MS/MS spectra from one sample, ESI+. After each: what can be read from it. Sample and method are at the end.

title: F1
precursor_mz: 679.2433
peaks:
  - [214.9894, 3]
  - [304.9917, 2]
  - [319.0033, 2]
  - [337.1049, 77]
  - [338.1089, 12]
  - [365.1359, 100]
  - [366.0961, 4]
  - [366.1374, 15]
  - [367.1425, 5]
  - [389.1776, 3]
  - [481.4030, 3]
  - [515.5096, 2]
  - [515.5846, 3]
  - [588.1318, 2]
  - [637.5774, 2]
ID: Tentative composition C35H35N8O5S+. A better scan would help confirm this. Confidence 0.73. Elutes at 115 s.
Possible structures for C35H34N8O5S [M+H]+ (probability): [C-]#[N+]C(=Cc1cc2c(s1)-c1ccc(N(C)CCOC(=O)NCc3ccc(COc4nc(N)nc5nc[nH]c45)cc3)cc1C2(C)C)C(=O)OC: 19%; COC(=O)C(C#N)=Cc1cc2c(s1)-c1ccc(N(C)CCOC(=O)NCc3ccc(COc4nc(N)nc5nc[nH]c45)cc3)cc1C2(C)C: 10%; not listed: 71%

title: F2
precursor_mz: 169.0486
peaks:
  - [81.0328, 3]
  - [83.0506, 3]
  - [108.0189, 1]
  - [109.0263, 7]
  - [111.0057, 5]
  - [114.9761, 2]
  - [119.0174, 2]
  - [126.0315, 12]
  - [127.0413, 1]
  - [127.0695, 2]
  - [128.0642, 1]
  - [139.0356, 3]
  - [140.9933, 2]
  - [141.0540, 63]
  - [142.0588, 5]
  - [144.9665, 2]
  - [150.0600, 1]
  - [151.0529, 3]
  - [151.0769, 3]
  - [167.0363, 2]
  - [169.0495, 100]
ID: C8H9O4+; most likely C8H8O4 as [M+H]+. No structure assigned. A better scan would help confirm this. Confidence 0.79. Elutes at 106 s.
Possible structures for C8H8O4 [M+H]+ (probability): 2,6-Dimethoxyquinone, COC1=CC(=O)C=C(OC)C1=O: 30%; 2,5-Dimethoxy-1,4-benzoquinone, COC1=CC(=O)C(OC)=CC1=O: 15%; 4,5-dimethoxycyclohexa-3,5-diene-1,2-dione, COC1=CC(=O)C(=O)C=C1OC: 8%; 3,5-dimethoxycyclohexa-3,5-diene-1,2-dione, COC1=CC(=O)C(=O)C(OC)=C1: 5%; not listed: 42%

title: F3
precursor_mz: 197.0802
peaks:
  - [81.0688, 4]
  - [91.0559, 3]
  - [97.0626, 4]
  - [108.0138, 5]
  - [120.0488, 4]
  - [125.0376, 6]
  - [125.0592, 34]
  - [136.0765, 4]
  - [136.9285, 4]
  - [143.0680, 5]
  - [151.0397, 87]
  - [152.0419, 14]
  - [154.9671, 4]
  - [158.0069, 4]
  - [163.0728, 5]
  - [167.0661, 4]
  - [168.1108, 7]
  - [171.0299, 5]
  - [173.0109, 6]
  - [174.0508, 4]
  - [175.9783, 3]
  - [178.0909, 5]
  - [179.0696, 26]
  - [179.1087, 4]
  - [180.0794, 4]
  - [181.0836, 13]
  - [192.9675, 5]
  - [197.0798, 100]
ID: C10H13O4+; most likely C10H12O4 as [M+H]+. No structure assigned. Class: Organooxygen compounds. A better scan would help confirm this. Confidence 0.93. Elutes at 119 s.
Possible structures for C10H12O4 [M+H]+ (probability): beta-Hydroxypropiovanillone, COc1cc(C(=O)CCO)ccc1O: 11%; not listed: 89%

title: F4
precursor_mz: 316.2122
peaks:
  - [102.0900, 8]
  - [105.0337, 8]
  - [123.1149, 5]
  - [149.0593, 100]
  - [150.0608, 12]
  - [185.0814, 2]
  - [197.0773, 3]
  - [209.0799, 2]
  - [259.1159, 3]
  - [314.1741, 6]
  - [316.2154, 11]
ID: Tentative composition C16H30NO5+. A better scan would help confirm this. Confidence 0.87. Elutes at 118 s.

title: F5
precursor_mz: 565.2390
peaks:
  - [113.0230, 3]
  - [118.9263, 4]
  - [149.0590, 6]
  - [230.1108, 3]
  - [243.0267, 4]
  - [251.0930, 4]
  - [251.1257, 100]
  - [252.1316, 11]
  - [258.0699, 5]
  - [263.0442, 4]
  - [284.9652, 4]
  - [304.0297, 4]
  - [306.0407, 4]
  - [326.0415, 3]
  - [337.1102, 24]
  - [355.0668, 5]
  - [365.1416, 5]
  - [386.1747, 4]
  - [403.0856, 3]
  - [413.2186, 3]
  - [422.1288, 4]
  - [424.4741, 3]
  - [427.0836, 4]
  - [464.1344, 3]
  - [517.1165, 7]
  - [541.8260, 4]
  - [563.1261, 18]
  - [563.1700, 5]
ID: Tentative composition C30H38NaO9+. A better scan would help confirm this. Confidence 0.77. Elutes at 126 s.
Possible structures for C30H38O9 [M+Na]+ (probability): 7-Deacetoxy-7-Oxokhivorin, CC(=O)OC1CC(OC(C)=O)C2(C)C(CC(=O)C3(C)C2CCC2(C)C(c4ccoc4)OC(=O)C4OC423)C1(C)C: 16%; not listed: 84%

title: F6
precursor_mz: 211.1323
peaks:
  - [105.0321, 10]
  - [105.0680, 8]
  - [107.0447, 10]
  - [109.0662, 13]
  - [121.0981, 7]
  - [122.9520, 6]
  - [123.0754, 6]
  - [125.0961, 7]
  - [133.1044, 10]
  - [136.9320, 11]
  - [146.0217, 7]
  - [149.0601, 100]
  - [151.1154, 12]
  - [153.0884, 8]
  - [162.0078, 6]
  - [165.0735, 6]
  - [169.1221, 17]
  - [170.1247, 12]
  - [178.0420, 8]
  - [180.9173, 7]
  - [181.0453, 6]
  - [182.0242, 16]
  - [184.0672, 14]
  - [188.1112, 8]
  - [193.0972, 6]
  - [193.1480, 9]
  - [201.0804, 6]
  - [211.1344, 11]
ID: Tentative composition C12H19O3+. Confidence 0.88. Elutes at 126 s.
Possible structures for C12H18O3 [M+H]+ (probability): Jasmonic acid, CCC=CCC1C(=O)CCC1CC(=O)O: 7%; C=C1C(=O)CCC(C)(C)C1COC(C)=O: 4%; CC(=O)OC1OC=C(C)C2CCC(C)C12: 3%; not listed: 86%

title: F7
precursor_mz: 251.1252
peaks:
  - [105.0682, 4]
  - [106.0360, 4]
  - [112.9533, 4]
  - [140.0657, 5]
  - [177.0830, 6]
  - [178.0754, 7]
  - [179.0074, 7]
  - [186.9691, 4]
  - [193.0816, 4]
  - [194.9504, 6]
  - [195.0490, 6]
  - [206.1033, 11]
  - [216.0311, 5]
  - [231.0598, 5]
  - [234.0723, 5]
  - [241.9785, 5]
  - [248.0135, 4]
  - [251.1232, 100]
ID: Tentative composition C12H20NaO4+. A better scan would help confirm this. Elutes at 116 s.

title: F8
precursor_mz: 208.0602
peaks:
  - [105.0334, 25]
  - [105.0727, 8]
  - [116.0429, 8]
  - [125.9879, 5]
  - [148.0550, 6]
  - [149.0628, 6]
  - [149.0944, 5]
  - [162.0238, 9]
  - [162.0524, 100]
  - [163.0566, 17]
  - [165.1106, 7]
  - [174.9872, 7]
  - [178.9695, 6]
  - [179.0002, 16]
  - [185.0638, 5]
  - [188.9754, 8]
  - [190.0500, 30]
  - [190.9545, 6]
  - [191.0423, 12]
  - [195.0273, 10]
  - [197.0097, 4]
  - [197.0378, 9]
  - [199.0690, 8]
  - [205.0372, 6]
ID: Composition C10H10NO4+; not identified further. A better scan would help confirm this. Elutes at 97 s.

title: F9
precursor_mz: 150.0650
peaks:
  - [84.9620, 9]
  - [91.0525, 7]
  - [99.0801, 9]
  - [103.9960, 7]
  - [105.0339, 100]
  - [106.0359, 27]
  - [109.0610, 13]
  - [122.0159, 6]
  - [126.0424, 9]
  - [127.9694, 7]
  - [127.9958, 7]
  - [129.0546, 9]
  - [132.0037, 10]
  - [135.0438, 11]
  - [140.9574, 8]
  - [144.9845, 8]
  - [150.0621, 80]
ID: Composition C7H8N3O+; not identified further. A better scan would help confirm this. Elutes at 80 s.

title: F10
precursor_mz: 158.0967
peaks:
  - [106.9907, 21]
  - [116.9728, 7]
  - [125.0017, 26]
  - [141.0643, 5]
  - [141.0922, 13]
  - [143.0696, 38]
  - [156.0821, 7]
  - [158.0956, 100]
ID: Composition C11H12N+; not identified further. A better scan would help confirm this. Elutes at 109 s.

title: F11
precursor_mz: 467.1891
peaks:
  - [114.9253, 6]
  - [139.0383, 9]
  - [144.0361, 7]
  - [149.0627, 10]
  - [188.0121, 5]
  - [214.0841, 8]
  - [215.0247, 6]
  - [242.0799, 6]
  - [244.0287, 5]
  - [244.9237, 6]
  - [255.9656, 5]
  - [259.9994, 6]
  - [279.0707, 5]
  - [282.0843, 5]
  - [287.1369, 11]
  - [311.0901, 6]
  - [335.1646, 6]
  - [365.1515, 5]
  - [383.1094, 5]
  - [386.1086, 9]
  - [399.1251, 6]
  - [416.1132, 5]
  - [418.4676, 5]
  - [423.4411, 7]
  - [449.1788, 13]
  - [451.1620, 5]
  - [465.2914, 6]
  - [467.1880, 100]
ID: Tentative composition C21H32NaO10+. A better scan would help confirm this. Elutes at 106 s.

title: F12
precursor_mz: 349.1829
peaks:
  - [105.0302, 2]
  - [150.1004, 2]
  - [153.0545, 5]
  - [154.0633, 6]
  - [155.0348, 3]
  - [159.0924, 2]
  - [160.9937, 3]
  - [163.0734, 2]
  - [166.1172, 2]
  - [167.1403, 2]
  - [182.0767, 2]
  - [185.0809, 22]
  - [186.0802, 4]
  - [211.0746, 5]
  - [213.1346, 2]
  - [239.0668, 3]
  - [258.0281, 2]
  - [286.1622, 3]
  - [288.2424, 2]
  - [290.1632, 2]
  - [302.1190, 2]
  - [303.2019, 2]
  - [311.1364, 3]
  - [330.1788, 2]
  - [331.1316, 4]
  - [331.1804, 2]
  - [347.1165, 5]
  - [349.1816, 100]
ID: [M+Na]+ of C14H30O8; best candidate, uncertain: heptaethylene glycol, OCCOCCOCCOCCOCCOCCOCCO. Another ion of the same compound would help confirm this. Confidence 0.51. Elutes at 126 s.

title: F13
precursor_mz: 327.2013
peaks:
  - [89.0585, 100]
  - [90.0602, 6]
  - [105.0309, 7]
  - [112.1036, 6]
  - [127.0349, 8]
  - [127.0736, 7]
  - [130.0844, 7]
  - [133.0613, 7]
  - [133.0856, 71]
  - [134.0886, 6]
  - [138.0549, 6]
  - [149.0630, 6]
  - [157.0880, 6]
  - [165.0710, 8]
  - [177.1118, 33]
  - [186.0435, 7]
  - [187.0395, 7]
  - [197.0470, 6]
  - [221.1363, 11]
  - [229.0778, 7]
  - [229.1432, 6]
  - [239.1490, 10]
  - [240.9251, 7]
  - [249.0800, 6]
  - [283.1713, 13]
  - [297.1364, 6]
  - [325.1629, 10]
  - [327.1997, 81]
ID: [M+H]+ of C14H30O8, probably heptaethylene glycol, OCCOCCOCCOCCOCCOCCOCCO. Class: Organooxygen compounds. Confidence 0.88. Elutes at 127 s.
Possible structures for C14H30O8 [M+H]+ (probability): heptaethylene glycol, OCCOCCOCCOCCOCCOCCOCCO: 88%; not listed: 12%

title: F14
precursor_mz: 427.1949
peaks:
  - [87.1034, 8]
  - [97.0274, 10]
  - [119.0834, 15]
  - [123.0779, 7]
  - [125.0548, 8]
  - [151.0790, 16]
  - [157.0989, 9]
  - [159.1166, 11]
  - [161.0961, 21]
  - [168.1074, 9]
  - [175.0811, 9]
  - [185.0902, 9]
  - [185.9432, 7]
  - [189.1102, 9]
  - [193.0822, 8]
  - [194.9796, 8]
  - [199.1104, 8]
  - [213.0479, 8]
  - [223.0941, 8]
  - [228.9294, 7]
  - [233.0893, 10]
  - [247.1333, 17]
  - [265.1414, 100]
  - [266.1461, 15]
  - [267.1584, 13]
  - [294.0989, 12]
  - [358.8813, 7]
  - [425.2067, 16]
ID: C21H31O9+; most likely C21H30O9 as [M+H]+. No structure assigned. A better scan would help confirm this. Confidence 0.75. Elutes at 106 s.

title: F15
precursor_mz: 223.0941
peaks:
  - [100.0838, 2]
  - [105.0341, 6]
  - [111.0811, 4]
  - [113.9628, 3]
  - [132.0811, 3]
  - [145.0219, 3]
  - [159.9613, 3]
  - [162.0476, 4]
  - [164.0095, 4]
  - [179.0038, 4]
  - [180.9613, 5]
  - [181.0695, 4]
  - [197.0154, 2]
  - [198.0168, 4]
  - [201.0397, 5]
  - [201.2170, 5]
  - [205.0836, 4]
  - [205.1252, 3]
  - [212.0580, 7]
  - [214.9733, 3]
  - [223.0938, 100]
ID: Tentative composition C10H16NaO4+. A better scan would help confirm this. Elutes at 94 s.

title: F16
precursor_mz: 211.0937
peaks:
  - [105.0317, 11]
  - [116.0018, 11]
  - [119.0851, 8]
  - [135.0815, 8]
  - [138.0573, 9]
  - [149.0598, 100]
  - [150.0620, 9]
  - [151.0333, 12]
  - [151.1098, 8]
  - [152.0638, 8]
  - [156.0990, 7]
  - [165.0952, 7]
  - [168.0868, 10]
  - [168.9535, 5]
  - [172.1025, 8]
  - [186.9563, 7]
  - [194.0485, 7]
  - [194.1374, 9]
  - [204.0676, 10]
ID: Tentative composition C9H16NaO4+. A better scan would help confirm this. Elutes at 111 s.

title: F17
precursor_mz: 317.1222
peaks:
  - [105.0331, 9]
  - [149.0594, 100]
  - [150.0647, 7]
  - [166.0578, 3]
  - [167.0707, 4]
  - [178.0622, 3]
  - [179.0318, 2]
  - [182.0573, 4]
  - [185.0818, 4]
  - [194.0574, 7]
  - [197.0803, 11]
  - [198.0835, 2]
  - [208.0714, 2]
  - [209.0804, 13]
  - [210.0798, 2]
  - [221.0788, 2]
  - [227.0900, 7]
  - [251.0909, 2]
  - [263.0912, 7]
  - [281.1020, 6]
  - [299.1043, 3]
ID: Tentative composition C14H21O8+. May be an in-source fragment. Confidence 0.84. Elutes at 123 s.

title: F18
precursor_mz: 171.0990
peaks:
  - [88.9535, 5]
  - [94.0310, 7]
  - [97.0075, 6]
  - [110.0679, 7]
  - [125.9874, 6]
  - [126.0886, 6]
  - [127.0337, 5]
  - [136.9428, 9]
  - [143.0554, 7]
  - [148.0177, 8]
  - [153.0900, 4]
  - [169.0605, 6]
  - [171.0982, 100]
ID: Tentative composition C7H16NaO3+. A better scan would help confirm this. Elutes at 108 s.

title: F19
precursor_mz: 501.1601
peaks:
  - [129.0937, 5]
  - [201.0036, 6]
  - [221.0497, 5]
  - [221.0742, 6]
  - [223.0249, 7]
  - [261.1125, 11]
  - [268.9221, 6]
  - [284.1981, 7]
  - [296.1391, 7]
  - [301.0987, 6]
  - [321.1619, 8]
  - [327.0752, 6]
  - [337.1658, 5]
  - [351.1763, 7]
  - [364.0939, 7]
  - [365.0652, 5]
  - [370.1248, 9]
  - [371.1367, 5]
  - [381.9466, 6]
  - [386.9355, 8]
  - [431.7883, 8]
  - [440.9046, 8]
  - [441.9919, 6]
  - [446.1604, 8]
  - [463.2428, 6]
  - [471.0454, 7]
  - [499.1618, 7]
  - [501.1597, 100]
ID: Tentative composition C20H30NaO13+. A better scan would help confirm this. Elutes at 113 s.

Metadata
Sample origin: Homo sapiens
Acquired on: maXis
Material: feces
Project: Danone fermentation study
Keywords: fecal, fermentation, fermented foods
Accession: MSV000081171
